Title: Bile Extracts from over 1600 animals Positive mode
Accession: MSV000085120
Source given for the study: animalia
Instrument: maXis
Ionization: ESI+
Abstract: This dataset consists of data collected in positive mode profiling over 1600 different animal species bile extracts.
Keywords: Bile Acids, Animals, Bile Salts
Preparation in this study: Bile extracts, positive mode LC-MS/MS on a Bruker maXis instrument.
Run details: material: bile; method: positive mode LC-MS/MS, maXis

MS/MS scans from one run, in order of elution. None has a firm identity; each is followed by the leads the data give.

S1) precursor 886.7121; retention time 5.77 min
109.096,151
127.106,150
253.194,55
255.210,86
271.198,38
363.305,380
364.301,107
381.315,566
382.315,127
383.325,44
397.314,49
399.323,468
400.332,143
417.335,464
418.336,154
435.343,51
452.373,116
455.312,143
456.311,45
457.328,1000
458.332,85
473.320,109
Ion C54H96NO8+, likely [2M+NH4]+ of C27H46O4; structure open. Another ion of the same compound would help confirm this. (p = 0.70).
Peaks:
253.194 C19H25+
255.210 C19H27+
363.305 C27H39+
364.301 C26H38N+
381.315 C27H41O+
399.323 C27H43O2+
417.335 C27H45O3+
435.343 C27H47O4+
452.373 C27H50NO4+
455.312 C29H43O4+
456.311 C28H42NO4+
457.328 C29H45O4+
473.320 C36H41+

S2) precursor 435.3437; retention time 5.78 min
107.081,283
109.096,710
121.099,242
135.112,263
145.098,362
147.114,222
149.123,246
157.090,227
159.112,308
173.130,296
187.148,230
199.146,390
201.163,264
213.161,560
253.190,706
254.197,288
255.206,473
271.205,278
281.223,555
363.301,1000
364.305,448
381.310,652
Tentatively 5beta-cholestane-3alpha,7alpha,12alpha,24,26-pentol, CC(CO)C(O)CCC(C)C1CCC2C3C(O)CC4CC(O)CCC4(C)C3CC(O)C12C or a related isomer (C27H48O5, [M+H-H2O]+). Much of the strong signal is not assigned to this ion.

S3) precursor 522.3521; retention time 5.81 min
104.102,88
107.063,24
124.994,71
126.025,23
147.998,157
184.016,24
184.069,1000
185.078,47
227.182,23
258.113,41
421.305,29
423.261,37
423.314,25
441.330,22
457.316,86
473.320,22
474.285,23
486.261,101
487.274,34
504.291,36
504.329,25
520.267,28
The ion is C26H53NO7P+. Much of the strong signal is not assigned to this ion.

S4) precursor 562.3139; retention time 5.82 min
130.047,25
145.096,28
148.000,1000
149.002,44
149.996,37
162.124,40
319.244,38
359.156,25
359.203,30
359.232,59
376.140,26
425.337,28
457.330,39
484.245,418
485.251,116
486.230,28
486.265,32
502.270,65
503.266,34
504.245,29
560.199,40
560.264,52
Best ion formula, uncertain: C29H49NNaO6S+. Another ion of the same compound would help confirm this. (p = 0.69).
Peaks:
148.000 C5H3NNaO3+

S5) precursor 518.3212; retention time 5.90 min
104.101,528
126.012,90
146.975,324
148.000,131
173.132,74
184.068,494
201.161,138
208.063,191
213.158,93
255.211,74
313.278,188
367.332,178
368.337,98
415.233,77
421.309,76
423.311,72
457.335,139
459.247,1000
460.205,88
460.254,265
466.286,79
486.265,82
Tentatively the lipid LPC 16:0 (C24H50NO7P, [M+Na]+). (p = 0.58).
Peaks:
173.132 C13H17+
255.211 C19H27+
421.309 C22H46O5P+
459.247 C21H41NaO7P+
466.286 C20H46NNaO7P+

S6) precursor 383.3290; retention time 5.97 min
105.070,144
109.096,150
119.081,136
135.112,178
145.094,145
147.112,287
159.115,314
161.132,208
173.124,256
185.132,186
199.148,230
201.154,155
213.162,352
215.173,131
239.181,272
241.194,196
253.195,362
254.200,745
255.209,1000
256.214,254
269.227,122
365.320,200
Best ion formula, uncertain: C27H43O+. (p = 0.84).
Candidates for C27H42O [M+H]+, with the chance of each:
25% 7-dehydrodesmosterol, CC(C)=CCCC(C)C1CCC2C3=CC=C4CC(O)CCC4(C)C3CCC21C
12% 5,7,22-Cholestatrien-3beta-ol, CC(C)CC=CC(C)C1CCC2C3=CC=C4CC(O)CCC4(C)C3CCC21C
6% C=C(C)CC=CC(C)C1CCC2C3CC=C4CC(O)CCC4(C)C3CCC12C
57% other
Peaks:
105.070 C8H9+
161.132 C12H17+
185.132 C14H17+
199.148 C15H19+
213.162 C16H21+
239.181 C18H23+
241.194 C18H25+
253.195 C19H25+
255.209 C19H27+
269.227 C20H29+
365.320 C27H41+

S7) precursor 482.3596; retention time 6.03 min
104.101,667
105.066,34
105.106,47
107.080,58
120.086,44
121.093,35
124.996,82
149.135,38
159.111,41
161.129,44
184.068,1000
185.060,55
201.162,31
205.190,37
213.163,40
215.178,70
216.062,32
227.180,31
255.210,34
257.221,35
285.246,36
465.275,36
The ion is C24H53NO6P+. A better scan would help confirm this. Much of the strong signal is not assigned to this ion.

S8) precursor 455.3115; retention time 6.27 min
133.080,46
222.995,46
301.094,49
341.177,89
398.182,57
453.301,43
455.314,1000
The ion is C29H43O4+. A better scan would help confirm this.

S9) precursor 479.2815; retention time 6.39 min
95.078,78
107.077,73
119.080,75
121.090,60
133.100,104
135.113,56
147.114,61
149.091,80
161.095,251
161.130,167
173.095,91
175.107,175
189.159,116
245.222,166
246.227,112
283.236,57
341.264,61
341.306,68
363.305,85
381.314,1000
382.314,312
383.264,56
Low-mass fragments fit 149.091 C5H13N2O3+, 119.080 C4H11N2O2+.

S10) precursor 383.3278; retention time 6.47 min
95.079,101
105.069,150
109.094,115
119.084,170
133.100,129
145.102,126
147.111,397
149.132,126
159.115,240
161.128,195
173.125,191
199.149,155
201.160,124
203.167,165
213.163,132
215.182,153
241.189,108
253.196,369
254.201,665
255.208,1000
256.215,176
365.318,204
Best ion formula, uncertain: C27H43O+. A better scan would help confirm this. (p = 0.89).
Candidates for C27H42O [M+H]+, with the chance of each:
9% 7-dehydrodesmosterol, CC(C)=CCCC(C)C1CCC2C3=CC=C4CC(O)CCC4(C)C3CCC21C
7% CC(C)=CC=CC(C)C1CCC2C3CC=C4CC(O)CCC4(C)C3CCC12C
3% Cholesta-5,20,24-trien-3-ol, (3.beta.)-, C=C(CCC=C(C)C)C1CCC2C3CC=C4CC(O)CCC4(C)C3CCC12C
81% other
Peaks:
105.069 C8H9+
133.100 C10H13+
145.102 C11H13+
149.132 C11H17+
199.149 C15H19+
213.163 C16H21+
253.196 C19H25+
255.208 C19H27+
365.318 C27H41+

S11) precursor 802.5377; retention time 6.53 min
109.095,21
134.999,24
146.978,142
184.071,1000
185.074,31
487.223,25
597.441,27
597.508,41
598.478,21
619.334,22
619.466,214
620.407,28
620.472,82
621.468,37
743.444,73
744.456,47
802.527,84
Best ion formula, uncertain: C46H77NO8P+.

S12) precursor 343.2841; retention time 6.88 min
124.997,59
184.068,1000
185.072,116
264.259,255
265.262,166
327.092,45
Best ion formula, uncertain: C20H39O4+. A better scan would help confirm this. Much of the strong signal is not assigned to this ion.

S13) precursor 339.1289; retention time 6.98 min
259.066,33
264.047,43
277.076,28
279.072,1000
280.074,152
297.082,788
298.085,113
Best ion formula, uncertain: C17H18F3N2O2+. (p = 0.65).
Candidates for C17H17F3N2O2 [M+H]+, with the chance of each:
24% Cc1c(Nc2ncccc2C(=O)OC(C)C)cccc1C(F)(F)F
76% other
Peaks:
279.072 C14H10F3N2O+
297.082 C14H12F3N2O2+

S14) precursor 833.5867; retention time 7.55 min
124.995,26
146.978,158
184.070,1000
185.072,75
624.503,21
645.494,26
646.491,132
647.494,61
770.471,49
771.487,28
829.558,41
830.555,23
The ion is C48H83NO8P+. What was isolated is the M+1 isotope of that ion.

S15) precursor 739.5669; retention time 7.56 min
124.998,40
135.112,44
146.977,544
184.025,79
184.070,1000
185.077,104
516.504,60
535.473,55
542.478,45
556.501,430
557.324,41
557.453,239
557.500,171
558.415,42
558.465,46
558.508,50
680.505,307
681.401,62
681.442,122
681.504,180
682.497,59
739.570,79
The ion is C40H81N2NaO6P+. A better scan would help confirm this.

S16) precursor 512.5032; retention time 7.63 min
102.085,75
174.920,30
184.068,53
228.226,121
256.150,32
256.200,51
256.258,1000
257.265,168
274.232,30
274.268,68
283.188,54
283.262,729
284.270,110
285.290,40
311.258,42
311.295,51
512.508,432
The ion is C32H66NO3+. A better scan would help confirm this. Much of the strong signal is not assigned to this ion.

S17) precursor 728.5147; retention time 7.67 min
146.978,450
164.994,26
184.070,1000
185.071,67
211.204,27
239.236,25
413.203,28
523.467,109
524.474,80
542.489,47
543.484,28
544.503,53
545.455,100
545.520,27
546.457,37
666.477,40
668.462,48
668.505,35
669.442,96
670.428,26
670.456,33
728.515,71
Best ion formula, uncertain: C38H76NNaO8P+. (p = 0.75).
Peaks:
666.477 C36H70NNaO6P+
668.462 C35H68NNaO7P+
669.442 C35H67NaO8P+
728.515 C38H76NNaO8P+ precursor

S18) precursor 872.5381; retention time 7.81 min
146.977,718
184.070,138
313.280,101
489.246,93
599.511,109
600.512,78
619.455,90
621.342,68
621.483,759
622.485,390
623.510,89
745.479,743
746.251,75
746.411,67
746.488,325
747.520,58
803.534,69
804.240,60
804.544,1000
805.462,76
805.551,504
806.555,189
Best ion formula, uncertain: C47H80NNaO10P+. Another ion of the same compound would help confirm this. (p = 0.56)

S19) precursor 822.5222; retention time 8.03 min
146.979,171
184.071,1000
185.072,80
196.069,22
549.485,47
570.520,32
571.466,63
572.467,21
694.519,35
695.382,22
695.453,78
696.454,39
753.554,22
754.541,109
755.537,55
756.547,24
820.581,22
The ion is C45H77NO10P+.

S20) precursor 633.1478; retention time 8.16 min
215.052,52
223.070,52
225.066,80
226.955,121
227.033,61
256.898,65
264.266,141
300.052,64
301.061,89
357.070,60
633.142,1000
Likely siloxane background ion. A better scan would help confirm this. (p = 0.93)

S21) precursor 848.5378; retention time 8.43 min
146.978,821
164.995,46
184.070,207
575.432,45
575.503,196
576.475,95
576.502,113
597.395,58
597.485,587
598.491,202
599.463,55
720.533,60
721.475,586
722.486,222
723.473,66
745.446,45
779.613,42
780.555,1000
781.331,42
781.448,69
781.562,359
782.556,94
Best ion formula, uncertain: C45H80NNaO10P+. Another ion of the same compound would help confirm this. (p = 0.81).
Peaks:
745.446 C40H67NaO9P+

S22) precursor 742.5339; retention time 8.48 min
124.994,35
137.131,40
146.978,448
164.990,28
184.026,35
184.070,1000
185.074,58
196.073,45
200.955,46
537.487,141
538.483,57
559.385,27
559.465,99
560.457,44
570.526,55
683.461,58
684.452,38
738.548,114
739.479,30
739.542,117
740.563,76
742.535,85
Best ion formula, uncertain: C39H78NNaO8P+. (p = 0.82).
Peaks:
137.131 C10H17+
683.461 C36H69NaO8P+
742.535 C39H78NNaO8P+ precursor
